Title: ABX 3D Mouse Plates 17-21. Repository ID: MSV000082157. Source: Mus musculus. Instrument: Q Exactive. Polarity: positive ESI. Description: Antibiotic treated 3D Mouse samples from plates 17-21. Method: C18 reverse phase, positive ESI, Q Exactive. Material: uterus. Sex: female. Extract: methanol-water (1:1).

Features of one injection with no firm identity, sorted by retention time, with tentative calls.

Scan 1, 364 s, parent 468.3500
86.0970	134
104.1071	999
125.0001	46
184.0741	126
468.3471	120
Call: By mass alone: 104.1071 C5H14NO+, 86.0970 C5H12N+. Commonly read as 104.1071 (choline), though other structures fit.

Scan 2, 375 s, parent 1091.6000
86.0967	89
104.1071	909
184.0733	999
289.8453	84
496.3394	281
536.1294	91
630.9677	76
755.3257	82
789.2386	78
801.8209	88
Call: By mass alone: 104.1071 C5H14NO+, 86.0967 C5H12N+. Commonly read as 104.1071 (choline), though other structures fit.

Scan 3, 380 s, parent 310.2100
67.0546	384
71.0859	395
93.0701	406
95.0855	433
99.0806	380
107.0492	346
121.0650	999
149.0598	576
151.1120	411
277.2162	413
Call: By mass alone: 107.0492 C7H7O+, 99.0806 C6H11O+, 95.0855 C7H11+, 93.0701 C7H9+, 71.0859 C5H11+, 67.0546 C5H7+.

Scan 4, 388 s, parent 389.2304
261.1465	473	C14H22NaO3+
262.1501	46
389.2302	999	C21H34NaO5+ (precursor)
Call: Ion formula probably C21H34NaO5+. Estimated probability 0.69.

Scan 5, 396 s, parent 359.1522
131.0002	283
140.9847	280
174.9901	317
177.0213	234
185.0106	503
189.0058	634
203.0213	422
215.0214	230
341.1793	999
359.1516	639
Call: No confident match or formula.

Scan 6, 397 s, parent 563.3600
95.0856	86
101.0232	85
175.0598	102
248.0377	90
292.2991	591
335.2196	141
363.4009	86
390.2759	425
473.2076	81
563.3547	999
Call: By mass alone: 101.0232 C4H5O3+, 95.0856 C7H11+.

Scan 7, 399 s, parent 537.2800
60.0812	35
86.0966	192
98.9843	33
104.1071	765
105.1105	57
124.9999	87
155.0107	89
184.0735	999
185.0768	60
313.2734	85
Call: By mass alone: 104.1071 C5H14NO+, 86.0966 C5H12N+. Commonly read as 104.1071 (choline), though other structures fit.

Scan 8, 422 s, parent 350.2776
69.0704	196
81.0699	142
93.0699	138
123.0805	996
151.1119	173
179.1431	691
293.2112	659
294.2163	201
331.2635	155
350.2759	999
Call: By mass alone: 123.0805 C8H11O+, 93.0699 C7H9+, 81.0699 C6H9+, 69.0704 C5H9+.
